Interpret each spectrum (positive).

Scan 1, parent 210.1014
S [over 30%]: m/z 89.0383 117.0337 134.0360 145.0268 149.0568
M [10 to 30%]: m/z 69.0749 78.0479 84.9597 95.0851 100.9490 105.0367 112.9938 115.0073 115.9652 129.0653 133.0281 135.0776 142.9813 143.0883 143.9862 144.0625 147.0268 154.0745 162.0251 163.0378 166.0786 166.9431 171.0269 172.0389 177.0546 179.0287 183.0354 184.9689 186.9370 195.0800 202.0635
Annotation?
By mass alone: 89.0383 C7H5+. Eluted at 259 s.

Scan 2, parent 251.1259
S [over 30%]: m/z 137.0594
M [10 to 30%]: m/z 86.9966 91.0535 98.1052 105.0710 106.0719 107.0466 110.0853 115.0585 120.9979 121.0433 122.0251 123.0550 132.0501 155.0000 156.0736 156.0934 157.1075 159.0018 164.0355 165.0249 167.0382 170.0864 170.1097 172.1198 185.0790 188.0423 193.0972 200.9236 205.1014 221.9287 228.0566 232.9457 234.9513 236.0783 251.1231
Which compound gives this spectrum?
Ion formula probably C12H20NaO4+. Much of the strong signal is not assigned to this ion. Eluted at 261 s.

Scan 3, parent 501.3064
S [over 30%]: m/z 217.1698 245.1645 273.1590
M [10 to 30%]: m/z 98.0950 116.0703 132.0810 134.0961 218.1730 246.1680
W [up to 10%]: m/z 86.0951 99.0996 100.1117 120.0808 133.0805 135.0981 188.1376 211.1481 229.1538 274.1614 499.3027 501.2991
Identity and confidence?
By mass alone: 134.0961 C9H12N+, 132.0810 C9H10N+, 120.0808 C8H10N+, 116.0703 C5H10NO2+. Eluted at 263 s.

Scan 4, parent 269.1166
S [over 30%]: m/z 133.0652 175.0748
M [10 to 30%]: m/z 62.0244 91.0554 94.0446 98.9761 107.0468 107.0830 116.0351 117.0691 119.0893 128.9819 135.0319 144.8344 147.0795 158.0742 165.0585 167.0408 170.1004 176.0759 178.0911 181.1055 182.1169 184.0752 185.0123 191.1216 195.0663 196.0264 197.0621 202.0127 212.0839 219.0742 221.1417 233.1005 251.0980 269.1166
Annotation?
Ion formula probably C17H17O3+. Much of the strong signal is not assigned to this ion. Eluted at 263 s.

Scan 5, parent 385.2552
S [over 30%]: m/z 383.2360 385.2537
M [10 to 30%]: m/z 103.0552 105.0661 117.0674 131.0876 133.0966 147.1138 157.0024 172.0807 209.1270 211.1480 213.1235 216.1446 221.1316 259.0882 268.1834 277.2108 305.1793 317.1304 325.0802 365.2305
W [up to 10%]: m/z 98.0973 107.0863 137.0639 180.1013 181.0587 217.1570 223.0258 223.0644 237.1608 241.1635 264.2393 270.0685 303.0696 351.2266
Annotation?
By mass alone: 133.0966 C5H13N2O2+, 107.0863 C8H11+, 98.0973 C6H12N+. Eluted at 264 s.

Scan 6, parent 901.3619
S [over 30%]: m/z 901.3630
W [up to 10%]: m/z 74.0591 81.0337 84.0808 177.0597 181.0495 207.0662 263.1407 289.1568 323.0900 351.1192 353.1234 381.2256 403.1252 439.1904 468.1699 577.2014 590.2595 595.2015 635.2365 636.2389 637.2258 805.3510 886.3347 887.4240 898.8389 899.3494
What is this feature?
Ion formula probably C48H54N4NaO12+. Another ion of the same compound would help confirm this. Confidence 0.72. Eluted at 267 s.
Peak assignments: 74.0591 C3H8NO+ | 81.0337 C5H5O+ | 84.0808 C5H10N+ | 263.1407 C17H20NaO+ | 805.3510 C46H54NaO11+ | 886.3347 C47H51N4NaO12+• | 901.3630 C48H54N4NaO12+ (precursor)

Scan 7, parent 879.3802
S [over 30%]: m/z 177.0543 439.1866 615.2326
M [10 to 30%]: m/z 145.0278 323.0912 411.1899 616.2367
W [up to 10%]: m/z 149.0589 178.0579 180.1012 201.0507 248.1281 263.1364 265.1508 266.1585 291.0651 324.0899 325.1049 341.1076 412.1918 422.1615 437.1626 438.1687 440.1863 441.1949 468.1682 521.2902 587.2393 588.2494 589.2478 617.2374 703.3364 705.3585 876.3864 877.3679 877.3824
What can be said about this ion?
C48H55N4O12+; most likely C48H54N4O12 as [M+H]+. No structure assigned. Confidence 0.72. Eluted at 268 s.
Peak assignments: 145.0278 C9H5O2+ | 177.0543 C10H9O3+ | 248.1281 C14H18NO3+ | 324.0899 C6H18N3O12+ | 411.1899 C23H27N2O5+ | 439.1866 C24H27N2O6+

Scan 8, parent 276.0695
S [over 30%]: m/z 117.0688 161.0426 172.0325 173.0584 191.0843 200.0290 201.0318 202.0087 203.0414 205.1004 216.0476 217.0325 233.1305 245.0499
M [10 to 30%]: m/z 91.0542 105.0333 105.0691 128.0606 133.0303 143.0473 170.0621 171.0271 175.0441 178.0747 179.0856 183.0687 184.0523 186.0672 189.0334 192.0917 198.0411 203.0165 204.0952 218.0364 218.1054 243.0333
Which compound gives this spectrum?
Ion formula probably C14H14NO3S+. Confidence 0.90. Eluted at 269 s.
Peak assignments: 91.0542 C7H7+ | 105.0333 C7H5O+ | 105.0691 C8H9+ | 117.0688 C9H9+ | 161.0426 C10H9S+ | 171.0271 C11H7S+ | 175.0441 C10H9NS+• | 179.0856 C14H11+ | 183.0687 C12H9NO+• | 184.0523 C12H8O2+• | 186.0672 C12H10O2+• | 200.0290 C12H8OS+• | 202.0087 C11H6O2S+• | 203.0165 C11H7O2S+ | 216.0476 C12H10NOS+ | 217.0325 C12H9O2S+ | 243.0333 C13H9NO2S+• | 245.0499 C13H11NO2S+•

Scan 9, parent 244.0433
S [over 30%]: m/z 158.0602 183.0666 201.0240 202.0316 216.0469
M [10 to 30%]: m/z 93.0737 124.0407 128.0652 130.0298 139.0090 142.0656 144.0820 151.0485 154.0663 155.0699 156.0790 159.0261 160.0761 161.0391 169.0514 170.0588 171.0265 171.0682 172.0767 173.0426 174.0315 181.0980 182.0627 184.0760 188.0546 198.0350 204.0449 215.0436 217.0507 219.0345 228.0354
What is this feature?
Ion formula probably C13H10NO2S+. Confidence 0.54. Eluted at 270 s.
Peak assignments: 139.0090 C6H5NOS+• | 142.0656 C10H8N+ | 158.0602 C10H8NO+ | 159.0261 C10H7S+ | 169.0514 C11H7NO+• | 170.0588 C11H8NO+ | 171.0265 C11H7S+ | 171.0682 C11H9NO+• | 173.0426 C11H9S+ | 183.0666 C12H9NO+• | 184.0760 C12H10NO+ | 201.0240 C11H7NOS+• | 202.0316 C11H8NOS+ | 216.0469 C12H10NOS+ | 219.0345 C11H9NO2S+•
Structure candidates for C13H9NO2S [M+H]+, most likely first: 4-methyl-1-thiophen-2-ylindole-2,3-dione, Cc1cccc2c1C(=O)C(=O)N2c1cccs1: 4% | 4-hydroxy-5-phenyl-7H-thieno[2,3-b]pyridin-6-one, O=c1[nH]c2sccc2c(O)c1-c1ccccc1: 3% | Nc1ccc(-c2cccc3sc(=O)oc23)cc1 (in silico): 3% | not listed: 90%

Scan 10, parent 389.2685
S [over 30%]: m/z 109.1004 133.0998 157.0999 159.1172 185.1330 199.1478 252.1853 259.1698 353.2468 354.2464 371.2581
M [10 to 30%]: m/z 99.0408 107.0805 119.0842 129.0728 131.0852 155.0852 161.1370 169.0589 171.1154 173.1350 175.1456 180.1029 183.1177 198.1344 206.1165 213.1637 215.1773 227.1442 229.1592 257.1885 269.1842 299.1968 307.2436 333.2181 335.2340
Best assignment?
Composition C24H37O4+; not identified further. Eluted at 275 s.

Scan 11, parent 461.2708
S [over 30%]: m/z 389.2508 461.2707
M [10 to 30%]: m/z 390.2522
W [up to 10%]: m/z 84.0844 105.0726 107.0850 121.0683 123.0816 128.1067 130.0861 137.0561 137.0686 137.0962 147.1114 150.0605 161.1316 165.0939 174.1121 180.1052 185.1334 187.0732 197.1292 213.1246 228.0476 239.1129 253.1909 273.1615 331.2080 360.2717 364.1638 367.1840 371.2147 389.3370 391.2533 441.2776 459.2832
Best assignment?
C21H42NaO9+; most likely C21H42O9 as [M+Na]+. No structure assigned. Confidence 0.72. Eluted at 276 s.
Structure candidates for C21H42O9 [M+Na]+, most likely first: CC(O)COC(C)COC(C)COC(C)COC(C)COC(C)COCCC(=O)O: 24% | CC(O)COC(C)COC(C)COC(C)COC(C)COC(C)COC(C)C(=O)O (in silico): 11% | not listed: 65%

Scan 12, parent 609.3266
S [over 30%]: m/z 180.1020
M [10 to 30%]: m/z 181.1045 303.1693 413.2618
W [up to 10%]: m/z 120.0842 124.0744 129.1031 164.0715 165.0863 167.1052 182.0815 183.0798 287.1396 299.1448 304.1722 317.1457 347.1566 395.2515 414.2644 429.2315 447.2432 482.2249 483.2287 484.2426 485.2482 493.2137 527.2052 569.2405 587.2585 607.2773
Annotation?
C33H45N4O7+; most likely C33H44N4O7 as [M+H]+. No structure assigned. Likely class: Tetrapyrroles and derivatives. Confidence 0.84. Eluted at 276 s.
Peak assignments: 164.0715 C9H10NO2+ | 180.1020 C10H14NO2+ | 182.0815 C9H12NO3+ | 287.1396 C16H19N2O3+ | 303.1693 C17H23N2O3+ | 413.2618 C21H37N2O6+ | 484.2426 C26H34N3O6+
Structure candidates for C33H44N4O7 [M+H]+, most likely first: CCC1=C(C)C(Cc2[nH]c(Cc3[nH]c(CC4NC(=O)C(C)=C4CCO)c(C)c3CCC(=O)O)c(CCC(=O)O)c2C)NC1=O: 30% | CC=C1C(=O)NC(Cc2[nH]c(Cc3[nH]c(=CC4NC(=O)C(C)C4CC)c(=CO)c3CCC(=O)O)c(CCC(=O)O)c2C)C1C: 4% | CCC1C(=O)NC(Cc2[nH]c(Cc3[nH]c(C=C4NC(=O)C(C)C4CC)c(C)c3CCC(=O)O)c(CCC(=O)O)c2C)C1=CO: 4% | not listed: 62%

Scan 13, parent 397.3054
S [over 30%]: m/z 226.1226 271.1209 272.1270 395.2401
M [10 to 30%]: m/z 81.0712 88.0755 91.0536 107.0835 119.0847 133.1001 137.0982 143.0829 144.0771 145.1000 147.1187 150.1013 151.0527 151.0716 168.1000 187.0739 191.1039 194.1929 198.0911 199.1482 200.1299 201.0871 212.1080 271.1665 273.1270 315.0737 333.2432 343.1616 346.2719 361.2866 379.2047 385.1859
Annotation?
By mass alone: 119.0847 C9H11+, 91.0536 C7H7+, 88.0755 C4H10NO+. Eluted at 277 s.

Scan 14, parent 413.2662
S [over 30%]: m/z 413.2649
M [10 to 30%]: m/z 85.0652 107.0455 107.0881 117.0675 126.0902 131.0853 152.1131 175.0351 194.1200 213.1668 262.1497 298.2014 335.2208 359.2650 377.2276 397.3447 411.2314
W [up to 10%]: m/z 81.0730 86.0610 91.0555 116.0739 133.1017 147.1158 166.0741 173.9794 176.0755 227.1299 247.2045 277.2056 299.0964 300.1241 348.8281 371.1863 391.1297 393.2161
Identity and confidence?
Ion formula probably C24H38NaO4+. Eluted at 278 s.

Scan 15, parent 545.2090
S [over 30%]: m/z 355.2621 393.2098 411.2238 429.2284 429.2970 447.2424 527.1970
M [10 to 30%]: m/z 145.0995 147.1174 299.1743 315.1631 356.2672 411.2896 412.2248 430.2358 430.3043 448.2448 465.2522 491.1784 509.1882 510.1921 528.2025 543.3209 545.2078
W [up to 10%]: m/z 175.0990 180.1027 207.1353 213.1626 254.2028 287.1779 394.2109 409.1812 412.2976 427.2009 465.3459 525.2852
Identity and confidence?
Losses from the precursor: H2O to 527.1970, 2 H2O to 509.1882, 3 H2O to 491.1784, SO3 to 465.2522. By mass alone: 147.1174 C11H15+. Eluted at 278 s.

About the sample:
Organism or sample type: Mus musculus
Acquired on: maXis
Sample metadata: method: C18 reverse phase, positive ESI LC-MS/MS; treatment: 2FL in drinking water; time: day after treatment: d12; treatment stage: Post-treatment; material: feces
